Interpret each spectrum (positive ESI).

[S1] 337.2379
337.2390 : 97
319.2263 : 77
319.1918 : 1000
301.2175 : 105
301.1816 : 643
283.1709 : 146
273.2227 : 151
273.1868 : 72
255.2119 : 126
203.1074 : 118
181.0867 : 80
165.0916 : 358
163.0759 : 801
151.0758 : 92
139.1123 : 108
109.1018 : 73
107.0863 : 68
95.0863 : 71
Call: C20H33O4+; most likely C20H32O4 as [M+H]+. No structure assigned. Some main peaks are unassigned, so the spectrum may be mixed. Retention 14.9 min.

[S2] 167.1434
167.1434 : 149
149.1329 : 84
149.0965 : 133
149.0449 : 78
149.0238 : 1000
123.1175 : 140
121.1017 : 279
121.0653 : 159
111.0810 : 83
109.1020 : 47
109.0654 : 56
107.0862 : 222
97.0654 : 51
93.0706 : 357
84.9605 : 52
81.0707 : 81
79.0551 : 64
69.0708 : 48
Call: Ion formula C11H19O+; adduct and structure open. Retention 14.9 min.

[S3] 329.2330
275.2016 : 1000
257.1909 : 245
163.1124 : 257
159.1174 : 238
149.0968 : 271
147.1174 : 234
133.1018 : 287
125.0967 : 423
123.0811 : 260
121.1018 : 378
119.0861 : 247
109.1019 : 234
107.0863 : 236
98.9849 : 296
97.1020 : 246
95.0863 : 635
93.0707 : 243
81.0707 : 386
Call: Neutral losses: 3 H2O to 275.2016. Fragments with one fitting formula: 123.0811 C8H11O+, 121.1018 C9H13+, 119.0861 C9H11+, 109.1019 C8H13+, 107.0863 C8H11+, 97.1020 C7H13+, 95.0863 C7H11+, 93.0707 C7H9+, 81.0707 C6H9+. No confident formula. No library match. Retention 14.9 min.

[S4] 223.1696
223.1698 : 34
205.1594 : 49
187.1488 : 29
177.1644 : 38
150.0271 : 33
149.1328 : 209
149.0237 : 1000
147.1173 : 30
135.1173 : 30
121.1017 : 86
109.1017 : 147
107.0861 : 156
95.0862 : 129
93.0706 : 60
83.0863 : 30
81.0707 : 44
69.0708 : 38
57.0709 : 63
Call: Ion formula C14H23O2+; adduct and structure open. Some main peaks are unassigned, so the spectrum may be mixed. Retention 14.9 min.

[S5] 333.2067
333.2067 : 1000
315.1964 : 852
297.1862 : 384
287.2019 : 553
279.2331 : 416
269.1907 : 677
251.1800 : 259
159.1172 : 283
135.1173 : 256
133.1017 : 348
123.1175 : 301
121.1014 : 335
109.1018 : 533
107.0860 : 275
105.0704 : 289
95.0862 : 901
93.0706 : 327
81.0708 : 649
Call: Ion formula C20H29O4+; adduct and structure open. A better scan would help confirm this. Estimated probability 0.97. Retention 14.9 min.
Assigned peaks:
- 81.0708: C6H9+
- 93.0706: C7H9+
- 95.0862: C7H11+
- 105.0704: C8H9+
- 107.0860: C8H11+
- 109.1018: C8H13+
- 121.1014: C9H13+
- 123.1175: C9H15+
- 133.1017: C10H13+
- 135.1173: C10H15+
- 159.1172: C12H15+
- 251.1800: C19H23+ (loss of CH6O4)
- 269.1907: C19H25O+ (loss of CH2O2 + H2O)
- 287.2019: C19H27O2+ (loss of CH2O2)
- 297.1862: C20H25O2+ (loss of 2 H2O)
- 315.1964: C20H27O3+ (loss of H2O)
- 333.2067: C20H29O4+ (precursor)

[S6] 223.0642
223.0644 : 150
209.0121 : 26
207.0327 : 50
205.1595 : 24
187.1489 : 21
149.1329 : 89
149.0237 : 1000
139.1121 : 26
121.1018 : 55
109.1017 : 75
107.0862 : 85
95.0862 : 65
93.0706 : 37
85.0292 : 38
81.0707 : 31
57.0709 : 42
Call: Fragments with one fitting formula: 107.0862 C8H11+, 95.0862 C7H11+. No confident formula. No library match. Retention 14.9 min.

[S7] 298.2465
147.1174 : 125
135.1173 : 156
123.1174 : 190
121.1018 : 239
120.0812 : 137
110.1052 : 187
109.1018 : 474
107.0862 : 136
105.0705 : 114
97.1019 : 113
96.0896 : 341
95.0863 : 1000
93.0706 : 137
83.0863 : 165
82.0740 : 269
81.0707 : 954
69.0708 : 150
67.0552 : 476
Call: Fragments with one fitting formula: 97.1019 C7H13+, 95.0863 C7H11+, 93.0706 C7H9+, 83.0863 C6H11+, 81.0707 C6H9+, 69.0708 C5H9+, 67.0552 C5H7+. No confident formula. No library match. Retention 14.9 min.

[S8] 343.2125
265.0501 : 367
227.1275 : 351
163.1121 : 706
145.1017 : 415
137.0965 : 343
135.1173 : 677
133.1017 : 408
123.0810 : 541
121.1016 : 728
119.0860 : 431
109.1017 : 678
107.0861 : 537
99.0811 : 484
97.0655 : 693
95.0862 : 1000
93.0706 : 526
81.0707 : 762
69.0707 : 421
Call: C18H31O6+; most likely C18H30O6 as [M+H]+. No structure assigned. Estimated probability 0.78. Retention 14.9 min.
Assigned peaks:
- 69.0707: C5H9+
- 81.0707: C6H9+
- 93.0706: C7H9+
- 95.0862: C7H11+
- 97.0655: C6H9O+
- 99.0811: C6H11O+
- 107.0861: C8H11+
- 109.1017: C8H13+
- 119.0860: C9H11+
- 121.1016: C9H13+
- 123.0810: C8H11O+
- 133.1017: C10H13+
- 135.1173: C10H15+
- 137.0965: C9H13O+
- 145.1017: C11H13+
- 163.1121: C11H15O+

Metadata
Species: Mus musculus
Instrument: Q-Exactive
Study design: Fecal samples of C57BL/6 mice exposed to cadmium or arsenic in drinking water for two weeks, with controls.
Run details: strain: C57BL/6; method: nanoLC Q-Exactive positive DDA; medium: drinking water; time: 2 weeks exposure; material: feces
Project: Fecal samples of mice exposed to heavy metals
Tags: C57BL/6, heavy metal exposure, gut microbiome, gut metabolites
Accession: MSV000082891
